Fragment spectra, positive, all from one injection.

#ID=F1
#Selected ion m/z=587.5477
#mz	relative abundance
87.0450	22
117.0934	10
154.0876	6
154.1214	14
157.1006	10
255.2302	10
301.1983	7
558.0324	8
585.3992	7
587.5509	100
Ion formula probably C36H72N2NaO2+. This ion alone may not settle the call. Eluted at 9.0 min.

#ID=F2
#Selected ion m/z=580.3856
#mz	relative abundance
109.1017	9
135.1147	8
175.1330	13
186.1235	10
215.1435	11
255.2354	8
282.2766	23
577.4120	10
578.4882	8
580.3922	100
By mass alone: 109.1017 C8H13+. Formula: undetermined. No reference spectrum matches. Eluted at 9.0 min.

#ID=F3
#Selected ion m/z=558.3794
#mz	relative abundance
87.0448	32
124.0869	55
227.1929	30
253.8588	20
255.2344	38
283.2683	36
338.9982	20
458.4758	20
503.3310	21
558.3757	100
By mass alone: 87.0448 C4H7O2+. Formula: undetermined. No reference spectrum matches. Eluted at 9.0 min.

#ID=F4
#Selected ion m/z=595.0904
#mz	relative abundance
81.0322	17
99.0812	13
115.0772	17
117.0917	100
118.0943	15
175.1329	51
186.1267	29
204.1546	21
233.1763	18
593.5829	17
By mass alone: 117.0917 C6H13O2+, 99.0812 C6H11O+. Formula: undetermined. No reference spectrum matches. Eluted at 9.1 min.

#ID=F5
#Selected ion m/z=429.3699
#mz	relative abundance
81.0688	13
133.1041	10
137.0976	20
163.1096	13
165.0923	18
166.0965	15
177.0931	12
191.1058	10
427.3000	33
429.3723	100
Composition C29H49O2+; not identified further. A better scan would help confirm this. Eluted at 9.1 min.

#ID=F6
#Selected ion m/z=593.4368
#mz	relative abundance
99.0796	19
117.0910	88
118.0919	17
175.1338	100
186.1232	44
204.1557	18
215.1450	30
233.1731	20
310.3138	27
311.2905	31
Ion formula probably C30H61N2O9+. A better scan would help confirm this. Eluted at 9.1 min.

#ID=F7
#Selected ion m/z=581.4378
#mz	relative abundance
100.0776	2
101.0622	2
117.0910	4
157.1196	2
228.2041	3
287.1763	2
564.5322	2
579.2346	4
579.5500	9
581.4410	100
Ion formula probably C32H62NaO7+. This ion alone may not settle the call. Eluted at 9.2 min.

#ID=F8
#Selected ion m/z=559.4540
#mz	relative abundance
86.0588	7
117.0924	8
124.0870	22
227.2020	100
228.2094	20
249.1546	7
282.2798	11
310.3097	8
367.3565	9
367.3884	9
Composition C32H63O7+; not identified further. A better scan would help confirm this. Eluted at 9.2 min.

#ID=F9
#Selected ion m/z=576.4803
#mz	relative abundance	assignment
145.0844	7
173.1349	8
199.1707	9
227.2012	100	C14H27O2+
228.2040	22
255.2341	8
310.3104	8	C20H40NO+
573.3727	17
574.4326	7
576.4868	7	C32H66NO7+ precursor
Ion formula probably C32H66NO7+. This ion alone may not settle the call. Estimated probability 0.50. Eluted at 9.2 min.

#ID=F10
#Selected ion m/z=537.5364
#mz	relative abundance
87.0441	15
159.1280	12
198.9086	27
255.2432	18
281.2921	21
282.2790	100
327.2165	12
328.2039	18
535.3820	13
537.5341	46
Ion formula probably C34H69N2O2+. Eluted at 9.2 min.

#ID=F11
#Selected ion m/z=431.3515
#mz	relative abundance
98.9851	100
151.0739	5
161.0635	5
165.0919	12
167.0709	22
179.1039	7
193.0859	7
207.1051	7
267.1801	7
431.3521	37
Ion formula probably C28H47O3+. A better scan would help confirm this. Some main peaks are unassigned, so the spectrum may be mixed. Eluted at 9.2 min.

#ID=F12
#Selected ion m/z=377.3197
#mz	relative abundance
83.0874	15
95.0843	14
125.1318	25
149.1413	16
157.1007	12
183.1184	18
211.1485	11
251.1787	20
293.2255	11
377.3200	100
Likely formula C28H44O2 ([M+H-2H2O]+, ion C28H41+). Eluted at 9.2 min.

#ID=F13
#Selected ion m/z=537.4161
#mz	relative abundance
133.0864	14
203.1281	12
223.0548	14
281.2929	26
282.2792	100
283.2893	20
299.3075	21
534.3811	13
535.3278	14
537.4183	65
Formula: undetermined. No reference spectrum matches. Eluted at 9.3 min.

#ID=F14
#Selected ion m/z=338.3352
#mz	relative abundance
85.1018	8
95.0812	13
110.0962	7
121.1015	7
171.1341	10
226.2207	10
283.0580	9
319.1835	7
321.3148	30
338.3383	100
By mass alone: 121.1015 C9H13+, 110.0962 C7H12N+, 85.1018 C6H13+. Formula: undetermined. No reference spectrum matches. Eluted at 9.3 min.

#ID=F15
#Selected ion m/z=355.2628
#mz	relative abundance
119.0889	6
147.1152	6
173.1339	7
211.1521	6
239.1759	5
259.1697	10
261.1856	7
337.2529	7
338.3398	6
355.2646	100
Composition C24H35O2+; not identified further. Eluted at 9.4 min.

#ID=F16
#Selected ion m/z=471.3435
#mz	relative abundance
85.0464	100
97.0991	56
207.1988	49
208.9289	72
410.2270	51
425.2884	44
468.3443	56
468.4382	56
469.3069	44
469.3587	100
Ion formula probably C30H47O4+. A better scan would help confirm this. Eluted at 9.4 min.

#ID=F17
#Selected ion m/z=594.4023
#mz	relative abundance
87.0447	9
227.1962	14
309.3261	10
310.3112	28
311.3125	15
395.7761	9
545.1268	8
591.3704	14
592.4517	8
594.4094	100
By mass alone: 87.0447 C4H7O2+. Formula: undetermined. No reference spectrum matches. Eluted at 9.5 min.

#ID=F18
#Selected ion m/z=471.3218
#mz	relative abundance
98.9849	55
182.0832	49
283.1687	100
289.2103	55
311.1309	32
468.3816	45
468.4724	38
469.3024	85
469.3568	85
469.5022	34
Ion formula probably C28H43N2O4+. Eluted at 9.5 min.

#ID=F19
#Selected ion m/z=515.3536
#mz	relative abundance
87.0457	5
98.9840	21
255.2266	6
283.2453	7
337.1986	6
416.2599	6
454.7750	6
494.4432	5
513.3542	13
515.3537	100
Formula: undetermined. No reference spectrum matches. Eluted at 9.6 min.

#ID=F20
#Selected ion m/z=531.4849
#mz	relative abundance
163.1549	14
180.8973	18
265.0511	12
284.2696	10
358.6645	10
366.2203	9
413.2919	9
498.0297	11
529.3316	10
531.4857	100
Ion formula probably C32H64N2NaO2+. This ion alone may not settle the call. Eluted at 9.7 min.

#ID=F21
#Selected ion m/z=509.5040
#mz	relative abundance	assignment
226.2160	10	C14H28NO+
253.2646	15	C16H33N2+
254.2473	59	C16H32NO+
255.2481	13
271.2783	11
281.2982	11
282.2794	56	C18H36NO+
283.2793	20
299.3112	11
509.5050	100	C32H65N2O2+ precursor
Ion formula probably C32H65N2O2+. A better scan would help confirm this. Estimated probability 0.77. Eluted at 9.7 min.
Candidates for C32H64N2O2 [M+H]+, with the chance of each: N-[2-(tetradecanoylamino)ethyl]hexadecanamide, CCCCCCCCCCCCCCCC(=O)NCCNC(=O)CCCCCCCCCCCCC, p=11%; N-[4-(tetradecanoylamino)butyl]tetradecanamide, CCCCCCCCCCCCCC(=O)NCCCCNC(=O)CCCCCCCCCCCCC, p=3%; other, p=86%

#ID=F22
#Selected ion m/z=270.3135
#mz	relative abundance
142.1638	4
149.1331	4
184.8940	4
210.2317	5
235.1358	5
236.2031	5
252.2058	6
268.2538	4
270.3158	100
Ion formula probably C18H40N+. A better scan would help confirm this. Eluted at 9.7 min.

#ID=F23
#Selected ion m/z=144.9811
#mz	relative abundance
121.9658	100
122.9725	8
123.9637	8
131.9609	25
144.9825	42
Likely inorganic or metal-containing ion. Estimated probability 0.80. Eluted at 9.7 min.

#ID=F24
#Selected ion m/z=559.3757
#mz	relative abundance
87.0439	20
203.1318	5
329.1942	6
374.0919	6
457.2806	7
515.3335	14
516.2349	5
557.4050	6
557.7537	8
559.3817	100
By mass alone: 87.0439 C4H7O2+. Formula: undetermined. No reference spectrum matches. Eluted at 9.7 min.

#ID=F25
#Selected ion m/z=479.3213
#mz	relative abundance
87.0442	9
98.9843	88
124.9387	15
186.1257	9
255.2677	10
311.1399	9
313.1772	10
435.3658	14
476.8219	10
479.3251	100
By mass alone: 87.0442 C4H7O2+. Formula: undetermined. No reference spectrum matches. Eluted at 9.8 min.

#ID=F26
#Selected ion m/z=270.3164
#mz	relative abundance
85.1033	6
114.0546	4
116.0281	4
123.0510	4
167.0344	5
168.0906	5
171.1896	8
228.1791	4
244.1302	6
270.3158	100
Ion formula probably C18H40N+. A better scan would help confirm this. Eluted at 9.9 min.

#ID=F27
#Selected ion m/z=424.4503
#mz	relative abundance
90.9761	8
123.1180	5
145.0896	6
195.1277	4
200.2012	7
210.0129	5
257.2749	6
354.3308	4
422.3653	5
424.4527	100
Ion formula probably C28H58NO+. A better scan would help confirm this. Eluted at 9.9 min.

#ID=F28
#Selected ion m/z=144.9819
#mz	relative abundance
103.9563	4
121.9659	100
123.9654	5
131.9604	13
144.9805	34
Likely inorganic or metal-containing ion. Estimated probability 0.80. Eluted at 10.1 min.

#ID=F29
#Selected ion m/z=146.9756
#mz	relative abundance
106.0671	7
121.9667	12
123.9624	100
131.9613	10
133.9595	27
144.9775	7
Likely inorganic or metal-containing ion. Estimated probability 0.80. Eluted at 10.1 min.

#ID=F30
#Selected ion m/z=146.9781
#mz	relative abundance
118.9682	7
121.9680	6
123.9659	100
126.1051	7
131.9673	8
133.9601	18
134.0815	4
Likely inorganic or metal-containing ion. Estimated probability 0.80. Eluted at 10.2 min.

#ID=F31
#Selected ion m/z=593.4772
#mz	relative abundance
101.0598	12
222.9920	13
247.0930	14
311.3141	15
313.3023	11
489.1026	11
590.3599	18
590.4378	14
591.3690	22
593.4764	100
Ion formula probably C36H65O6+. A better scan would help confirm this. Eluted at 10.2 min.

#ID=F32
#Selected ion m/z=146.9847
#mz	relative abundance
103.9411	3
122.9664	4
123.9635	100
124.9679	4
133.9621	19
Likely inorganic or metal-containing ion. Estimated probability 0.80. Eluted at 10.4 min.

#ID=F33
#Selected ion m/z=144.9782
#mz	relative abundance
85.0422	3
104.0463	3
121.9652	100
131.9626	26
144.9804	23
Likely inorganic or metal-containing ion. Estimated probability 0.80. Eluted at 10.4 min.

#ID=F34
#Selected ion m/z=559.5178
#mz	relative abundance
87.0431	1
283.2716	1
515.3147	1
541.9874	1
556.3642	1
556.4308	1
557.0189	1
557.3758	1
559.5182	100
Ion formula probably C34H68N2NaO2+. This ion alone may not settle the call. Eluted at 10.4 min.

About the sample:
Sample origin: Homo sapiens
Acquired on: maXis impact HD
Study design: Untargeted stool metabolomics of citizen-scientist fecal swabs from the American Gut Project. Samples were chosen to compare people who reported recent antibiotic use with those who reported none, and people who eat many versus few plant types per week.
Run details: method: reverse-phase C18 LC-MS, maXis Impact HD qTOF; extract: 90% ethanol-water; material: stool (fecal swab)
Project: American Gut Phase 1 - Metabolomics
Tags: human, stool, fecal, metabolome
